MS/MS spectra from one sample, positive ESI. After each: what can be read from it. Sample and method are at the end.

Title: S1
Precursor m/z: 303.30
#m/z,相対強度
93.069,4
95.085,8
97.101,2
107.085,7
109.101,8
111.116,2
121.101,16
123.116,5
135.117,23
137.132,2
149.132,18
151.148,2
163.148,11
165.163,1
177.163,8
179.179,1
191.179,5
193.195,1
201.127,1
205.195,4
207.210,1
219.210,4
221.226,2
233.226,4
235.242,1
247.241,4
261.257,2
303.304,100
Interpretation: Low-mass fragments fit 111.116 C8H15+, 97.101 C7H13+, 95.085 C7H11+, 93.069 C7H9+. RT 35.7 min.

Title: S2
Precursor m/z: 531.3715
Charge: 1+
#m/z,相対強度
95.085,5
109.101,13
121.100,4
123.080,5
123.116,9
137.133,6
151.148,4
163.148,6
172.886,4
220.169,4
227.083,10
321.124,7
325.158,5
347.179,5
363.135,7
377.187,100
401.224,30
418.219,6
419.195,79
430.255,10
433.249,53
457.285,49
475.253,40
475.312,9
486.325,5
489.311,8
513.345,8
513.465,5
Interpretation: Low-mass fragments fit 163.148 C12H19+, 137.133 C10H17+, 123.116 C9H15+, 123.080 C8H11O+, 109.101 C8H13+. RT 34.4 min.

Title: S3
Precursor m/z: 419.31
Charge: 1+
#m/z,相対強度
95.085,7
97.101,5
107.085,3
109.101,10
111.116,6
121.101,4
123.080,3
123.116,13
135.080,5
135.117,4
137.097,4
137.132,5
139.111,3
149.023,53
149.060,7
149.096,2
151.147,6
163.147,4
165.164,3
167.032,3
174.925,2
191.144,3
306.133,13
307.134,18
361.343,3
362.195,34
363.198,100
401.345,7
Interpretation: Low-mass fragments fit 151.147 C11H19+, 137.132 C10H17+, 123.116 C9H15+, 111.116 C8H15+, 109.101 C8H13+, 97.101 C7H13+, 95.085 C7H11+. RT 35.0 min.

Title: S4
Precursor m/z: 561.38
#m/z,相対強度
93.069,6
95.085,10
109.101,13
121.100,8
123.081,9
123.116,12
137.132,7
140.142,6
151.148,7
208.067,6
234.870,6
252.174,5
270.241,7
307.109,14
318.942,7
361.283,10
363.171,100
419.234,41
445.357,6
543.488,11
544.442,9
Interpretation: Low-mass fragments fit 151.148 C11H19+, 140.142 C9H18N+, 137.132 C10H17+, 123.116 C9H15+, 123.081 C8H11O+, 121.100 C9H13+, 109.101 C8H13+, 95.085 C7H11+, 93.069 C7H9+. RT 34.1 min.

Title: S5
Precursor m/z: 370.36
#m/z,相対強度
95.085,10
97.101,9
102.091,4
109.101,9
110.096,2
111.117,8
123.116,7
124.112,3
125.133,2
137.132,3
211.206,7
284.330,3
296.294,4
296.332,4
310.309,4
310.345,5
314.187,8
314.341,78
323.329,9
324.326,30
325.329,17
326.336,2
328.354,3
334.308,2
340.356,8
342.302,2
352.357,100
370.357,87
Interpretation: Low-mass fragments fit 123.116 C9H15+, 111.117 C8H15+, 109.101 C8H13+, 97.101 C7H13+, 95.085 C7H11+. RT 36.1 min.

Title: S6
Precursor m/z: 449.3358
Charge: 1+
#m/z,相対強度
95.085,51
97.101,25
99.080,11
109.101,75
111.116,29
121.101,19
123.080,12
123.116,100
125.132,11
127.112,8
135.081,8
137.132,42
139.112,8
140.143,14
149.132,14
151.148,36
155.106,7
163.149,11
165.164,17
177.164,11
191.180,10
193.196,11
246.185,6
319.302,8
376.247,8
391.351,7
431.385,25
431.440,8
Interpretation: Low-mass fragments fit 165.164 C12H21+, 155.106 C9H15O2+, 151.148 C11H19+, 149.132 C11H17+, 140.143 C9H18N+, 139.112 C9H15O+, 137.132 C10H17+, 127.112 C8H15O+, 125.132 C9H17+, 123.116 C9H15+, 123.080 C8H11O+, 121.101 C9H13+, 111.116 C8H15+, 109.101 C8H13+, 97.101 C7H13+, 95.085 C7H11+. RT 34.3 min.

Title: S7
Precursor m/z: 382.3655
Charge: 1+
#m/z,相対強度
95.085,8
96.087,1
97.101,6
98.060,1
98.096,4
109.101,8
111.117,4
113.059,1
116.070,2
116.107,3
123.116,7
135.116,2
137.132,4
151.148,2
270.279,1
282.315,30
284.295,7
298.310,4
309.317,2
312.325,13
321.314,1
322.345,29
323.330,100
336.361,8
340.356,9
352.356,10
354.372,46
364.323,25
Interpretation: Low-mass fragments fit 123.116 C9H15+, 109.101 C8H13+, 97.101 C7H13+, 95.085 C7H11+. RT 35.0 min.

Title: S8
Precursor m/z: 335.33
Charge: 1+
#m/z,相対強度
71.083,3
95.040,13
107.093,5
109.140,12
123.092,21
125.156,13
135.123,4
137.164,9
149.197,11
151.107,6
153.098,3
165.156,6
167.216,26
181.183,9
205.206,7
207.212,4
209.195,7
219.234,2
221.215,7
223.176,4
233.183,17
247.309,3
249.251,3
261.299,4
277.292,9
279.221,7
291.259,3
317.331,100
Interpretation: Low-mass fragments fit 123.092 C7H11N2+. RT 33.8 min.

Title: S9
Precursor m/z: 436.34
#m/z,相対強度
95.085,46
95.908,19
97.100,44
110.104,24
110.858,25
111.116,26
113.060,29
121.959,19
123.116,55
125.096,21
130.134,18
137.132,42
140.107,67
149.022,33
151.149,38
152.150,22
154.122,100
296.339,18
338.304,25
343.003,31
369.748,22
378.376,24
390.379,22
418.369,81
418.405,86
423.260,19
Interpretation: Low-mass fragments fit 137.132 C10H17+, 130.134 C6H16N3+, 123.116 C9H15+, 113.060 C6H9O2+, 111.116 C8H15+, 97.100 C7H13+, 95.085 C7H11+. RT 34.5 min.

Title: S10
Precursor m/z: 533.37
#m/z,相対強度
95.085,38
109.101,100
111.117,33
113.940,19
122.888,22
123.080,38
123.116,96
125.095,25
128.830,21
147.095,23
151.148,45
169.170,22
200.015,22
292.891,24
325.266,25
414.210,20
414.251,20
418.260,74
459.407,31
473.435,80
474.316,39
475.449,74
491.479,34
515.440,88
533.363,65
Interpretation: Low-mass fragments fit 169.170 C10H21N2+, 151.148 C11H19+, 123.116 C9H15+, 123.080 C8H11O+, 111.117 C8H15+, 109.101 C8H13+, 95.085 C7H11+. RT 35.7 min.

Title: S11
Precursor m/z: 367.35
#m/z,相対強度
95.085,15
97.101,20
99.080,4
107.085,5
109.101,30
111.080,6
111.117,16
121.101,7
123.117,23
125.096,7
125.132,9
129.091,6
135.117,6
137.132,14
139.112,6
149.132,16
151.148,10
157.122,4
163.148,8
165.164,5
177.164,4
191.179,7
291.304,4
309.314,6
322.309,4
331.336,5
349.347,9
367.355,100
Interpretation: Low-mass fragments fit 165.164 C12H21+, 163.148 C12H19+, 151.148 C11H19+, 149.132 C11H17+, 139.112 C9H15O+, 137.132 C10H17+, 135.117 C10H15+, 129.091 C7H13O2+, 125.132 C9H17+, 125.096 C8H13O+, 123.117 C9H15+, 121.101 C9H13+, 111.117 C8H15+, 109.101 C8H13+, 107.085 C8H11+, 97.101 C7H13+, 95.085 C7H11+. RT 35.6 min.

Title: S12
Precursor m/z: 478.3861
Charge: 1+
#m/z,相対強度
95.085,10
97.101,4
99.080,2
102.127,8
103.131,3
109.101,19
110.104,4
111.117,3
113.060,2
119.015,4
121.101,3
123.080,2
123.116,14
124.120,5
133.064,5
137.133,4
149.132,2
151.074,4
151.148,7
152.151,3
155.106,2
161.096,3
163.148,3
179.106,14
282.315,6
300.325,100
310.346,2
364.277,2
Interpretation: Low-mass fragments fit 151.148 C11H19+, 123.116 C9H15+, 109.101 C8H13+, 102.127 C6H16N+, 95.085 C7H11+. RT 34.6 min.

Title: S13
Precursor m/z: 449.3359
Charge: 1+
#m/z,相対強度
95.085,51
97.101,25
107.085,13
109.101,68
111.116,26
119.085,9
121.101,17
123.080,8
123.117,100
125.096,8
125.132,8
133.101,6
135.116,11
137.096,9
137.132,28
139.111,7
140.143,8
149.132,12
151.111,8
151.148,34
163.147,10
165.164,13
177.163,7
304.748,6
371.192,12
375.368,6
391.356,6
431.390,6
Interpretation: Low-mass fragments fit 165.164 C12H21+, 163.147 C12H19+, 151.148 C11H19+, 149.132 C11H17+, 140.143 C9H18N+, 137.132 C10H17+, 137.096 C9H13O+, 135.116 C10H15+, 133.101 C10H13+, 125.132 C9H17+, 125.096 C8H13O+, 123.117 C9H15+, 121.101 C9H13+, 119.085 C9H11+, 111.116 C8H15+, 109.101 C8H13+, 107.085 C8H11+, 97.101 C7H13+, 95.085 C7H11+. RT 35.5 min.

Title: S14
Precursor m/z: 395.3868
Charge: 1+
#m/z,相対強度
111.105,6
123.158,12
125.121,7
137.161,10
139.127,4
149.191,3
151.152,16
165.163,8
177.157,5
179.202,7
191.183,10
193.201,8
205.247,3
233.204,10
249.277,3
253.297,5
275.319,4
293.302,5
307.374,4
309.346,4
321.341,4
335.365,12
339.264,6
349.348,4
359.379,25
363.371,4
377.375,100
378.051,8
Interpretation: Low-mass fragments fit 165.163 C12H21+. RT 34.0 min.

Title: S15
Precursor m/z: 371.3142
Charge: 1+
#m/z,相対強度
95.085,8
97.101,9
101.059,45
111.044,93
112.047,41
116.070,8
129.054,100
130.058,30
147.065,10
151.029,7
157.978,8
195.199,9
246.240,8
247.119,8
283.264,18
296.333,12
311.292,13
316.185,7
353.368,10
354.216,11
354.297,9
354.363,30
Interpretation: Low-mass fragments fit 129.054 C6H9O3+, 116.070 C5H10NO2+, 97.101 C7H13+, 95.085 C7H11+. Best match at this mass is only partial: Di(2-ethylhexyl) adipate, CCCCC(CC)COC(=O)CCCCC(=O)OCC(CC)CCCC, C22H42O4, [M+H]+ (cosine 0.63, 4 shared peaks). RT 34.4 min.

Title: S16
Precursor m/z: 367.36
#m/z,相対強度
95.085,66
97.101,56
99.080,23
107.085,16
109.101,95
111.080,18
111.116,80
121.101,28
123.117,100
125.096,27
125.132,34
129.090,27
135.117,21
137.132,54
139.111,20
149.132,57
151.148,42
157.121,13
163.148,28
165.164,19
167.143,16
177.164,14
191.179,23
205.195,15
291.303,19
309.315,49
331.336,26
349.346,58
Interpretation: Low-mass fragments fit 167.143 C11H19O+, 165.164 C12H21+, 163.148 C12H19+, 151.148 C11H19+, 149.132 C11H17+, 139.111 C9H15O+, 137.132 C10H17+, 135.117 C10H15+, 125.132 C9H17+, 125.096 C8H13O+, 123.117 C9H15+, 121.101 C9H13+, 111.116 C8H15+, 111.080 C7H11O+, 109.101 C8H13+, 107.085 C8H11+, 97.101 C7H13+, 95.085 C7H11+. RT 34.3 min.

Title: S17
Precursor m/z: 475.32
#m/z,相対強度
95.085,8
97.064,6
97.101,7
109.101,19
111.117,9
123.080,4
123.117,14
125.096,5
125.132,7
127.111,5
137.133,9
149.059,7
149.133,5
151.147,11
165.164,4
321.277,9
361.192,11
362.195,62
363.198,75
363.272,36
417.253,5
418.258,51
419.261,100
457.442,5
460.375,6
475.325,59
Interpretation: Low-mass fragments fit 151.147 C11H19+, 137.133 C10H17+, 125.132 C9H17+, 123.117 C9H15+, 111.117 C8H15+, 109.101 C8H13+, 97.101 C7H13+, 95.085 C7H11+. RT 35.9 min.

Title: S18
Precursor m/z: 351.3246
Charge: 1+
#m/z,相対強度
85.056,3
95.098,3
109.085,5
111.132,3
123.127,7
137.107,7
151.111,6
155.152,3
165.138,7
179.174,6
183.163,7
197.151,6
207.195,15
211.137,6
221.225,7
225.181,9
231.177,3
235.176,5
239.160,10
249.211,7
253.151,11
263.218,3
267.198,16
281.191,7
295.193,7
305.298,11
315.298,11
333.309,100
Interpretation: Low-mass fragments fit 137.107 C8H13N2+. RT 34.2 min.

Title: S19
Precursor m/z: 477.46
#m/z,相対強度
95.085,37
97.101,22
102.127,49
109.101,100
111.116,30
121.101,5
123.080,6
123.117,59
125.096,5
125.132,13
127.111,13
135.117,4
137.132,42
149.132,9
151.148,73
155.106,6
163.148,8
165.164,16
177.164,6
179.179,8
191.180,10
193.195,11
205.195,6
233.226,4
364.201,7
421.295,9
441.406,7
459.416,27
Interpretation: Low-mass fragments fit 165.164 C12H21+, 163.148 C12H19+, 151.148 C11H19+, 149.132 C11H17+, 137.132 C10H17+, 125.132 C9H17+, 123.117 C9H15+, 121.101 C9H13+, 111.116 C8H15+, 109.101 C8H13+, 102.127 C6H16N+, 97.101 C7H13+, 95.085 C7H11+. RT 35.7 min.

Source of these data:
Organism or sample type: Homo sapiens
Instrument: LTQ Orbitrap Velos
Study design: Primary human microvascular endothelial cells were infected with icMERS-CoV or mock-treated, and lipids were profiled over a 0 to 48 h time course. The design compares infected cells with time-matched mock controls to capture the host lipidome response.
Sample: method: lipidomics, positive mode, HSS T3 column, LTQ Orbitrap Velos; material: primary human microvascular endothelial cells; extract: MPLEx chloroform phase (lipids); treatment: mock infection; time: 24 h
Project: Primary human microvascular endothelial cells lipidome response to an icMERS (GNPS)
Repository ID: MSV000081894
